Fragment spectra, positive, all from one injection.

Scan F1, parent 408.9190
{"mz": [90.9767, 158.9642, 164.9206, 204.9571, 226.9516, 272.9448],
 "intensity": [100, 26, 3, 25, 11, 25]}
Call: Likely inorganic or metal-containing ion. (p = 0.80). RT 0.6 min.

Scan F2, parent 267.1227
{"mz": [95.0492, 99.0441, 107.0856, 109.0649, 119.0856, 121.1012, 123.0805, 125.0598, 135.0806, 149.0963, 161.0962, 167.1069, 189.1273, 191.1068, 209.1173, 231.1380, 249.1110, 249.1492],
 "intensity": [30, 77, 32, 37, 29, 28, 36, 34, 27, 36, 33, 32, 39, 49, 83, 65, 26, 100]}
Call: Composition C14H19O5+; not identified further. This scan alone may not settle the call. (p = 0.97). RT 0.4 min.
Assigned peaks: 95.0492 C6H7O+ (loss of C8H12O4); 99.0441 C5H7O2+ (loss of C9H12O3); 107.0856 C8H11+ (loss of C6H8O5); 109.0649 C7H9O+ (loss of C7H10O4); 119.0856 C9H11+ (loss of C5H8O5); 125.0598 C7H9O2+ (loss of C7H10O3); 135.0806 C9H11O+ (loss of C5H8O4); 149.0963 C10H13O+ (loss of C4H6O4); 161.0962 C11H13O+ (loss of C3H6O4); 167.1069 C10H15O2+ (loss of C4H4O3); 189.1273 C13H17O+ (loss of CH2O4); 191.1068 C12H15O2+ (loss of C2H4O3); 209.1173 C12H17O3+ (loss of C2H2O2)

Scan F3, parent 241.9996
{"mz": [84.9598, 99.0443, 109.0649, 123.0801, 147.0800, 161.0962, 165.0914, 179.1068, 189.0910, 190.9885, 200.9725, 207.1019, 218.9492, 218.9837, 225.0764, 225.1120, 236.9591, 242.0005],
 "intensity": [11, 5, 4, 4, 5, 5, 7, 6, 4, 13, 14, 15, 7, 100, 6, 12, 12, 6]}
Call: Likely inorganic or metal-containing ion. This scan alone may not settle the call. (p = 0.78). RT 0.6 min.

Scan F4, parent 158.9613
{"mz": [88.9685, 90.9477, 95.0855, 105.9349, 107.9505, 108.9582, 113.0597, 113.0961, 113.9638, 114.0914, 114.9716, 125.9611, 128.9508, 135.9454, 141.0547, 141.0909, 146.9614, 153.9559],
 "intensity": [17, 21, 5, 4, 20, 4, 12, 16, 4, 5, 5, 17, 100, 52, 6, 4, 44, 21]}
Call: Likely inorganic or metal-containing ion. (p = 0.80). RT 0.5 min.

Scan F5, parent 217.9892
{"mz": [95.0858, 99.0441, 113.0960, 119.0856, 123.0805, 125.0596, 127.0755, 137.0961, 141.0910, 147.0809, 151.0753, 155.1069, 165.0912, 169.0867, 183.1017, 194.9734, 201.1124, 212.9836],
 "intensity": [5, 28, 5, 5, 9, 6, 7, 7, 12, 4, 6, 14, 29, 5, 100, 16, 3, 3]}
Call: Likely inorganic or metal-containing ion. This scan alone may not settle the call. (p = 0.72). RT 0.6 min.

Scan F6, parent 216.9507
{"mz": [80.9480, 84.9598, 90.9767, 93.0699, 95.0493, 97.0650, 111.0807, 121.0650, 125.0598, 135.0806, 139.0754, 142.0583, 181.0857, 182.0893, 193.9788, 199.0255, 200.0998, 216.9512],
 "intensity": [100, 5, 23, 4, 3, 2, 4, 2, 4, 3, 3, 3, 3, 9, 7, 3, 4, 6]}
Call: Likely inorganic or metal-containing ion. This scan alone may not settle the call. (p = 0.78). RT 0.6 min.

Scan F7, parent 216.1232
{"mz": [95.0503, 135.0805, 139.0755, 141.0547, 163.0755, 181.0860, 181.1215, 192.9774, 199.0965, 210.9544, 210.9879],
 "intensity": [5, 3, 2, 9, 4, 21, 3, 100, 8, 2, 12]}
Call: Likely formula C10H14O4 ([M+NH4]+, ion C10H18NO4+). Much of the strong signal is not assigned to this ion. RT 0.5 min.

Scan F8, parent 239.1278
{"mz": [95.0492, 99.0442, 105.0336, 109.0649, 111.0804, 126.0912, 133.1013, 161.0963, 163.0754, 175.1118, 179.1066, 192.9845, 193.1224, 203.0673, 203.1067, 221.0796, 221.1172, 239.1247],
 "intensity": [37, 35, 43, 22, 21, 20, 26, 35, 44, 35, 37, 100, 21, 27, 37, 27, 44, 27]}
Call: Likely formula C13H18O4 ([M+H]+, ion C13H19O4+). (p = 0.89). RT 0.5 min.
Assigned peaks: 95.0492 C6H7O+ (loss of C7H12O3); 99.0442 C5H7O2+ (loss of C8H12O2); 105.0336 C7H5O+ (loss of C6H14O3); 109.0649 C7H9O+ (loss of C6H10O3); 111.0804 C7H11O+ (loss of C6H8O3); 133.1013 C10H13+ (loss of C3H6O4); 161.0963 C11H13O+ (loss of C2H6O3); 163.0754 C10H11O2+ (loss of C3H8O2); 175.1118 C12H15O+ (loss of CH2O2 + H2O); 179.1066 C11H15O2+ (loss of C2H4O2); 193.1224 C12H17O2+ (loss of CH2O2); 203.1067 C13H15O2+ (loss of 2 H2O); 221.1172 C13H17O3+ (loss of H2O)

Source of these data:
Source given for the study: environmental samples
MS platform: Q Exactive
Study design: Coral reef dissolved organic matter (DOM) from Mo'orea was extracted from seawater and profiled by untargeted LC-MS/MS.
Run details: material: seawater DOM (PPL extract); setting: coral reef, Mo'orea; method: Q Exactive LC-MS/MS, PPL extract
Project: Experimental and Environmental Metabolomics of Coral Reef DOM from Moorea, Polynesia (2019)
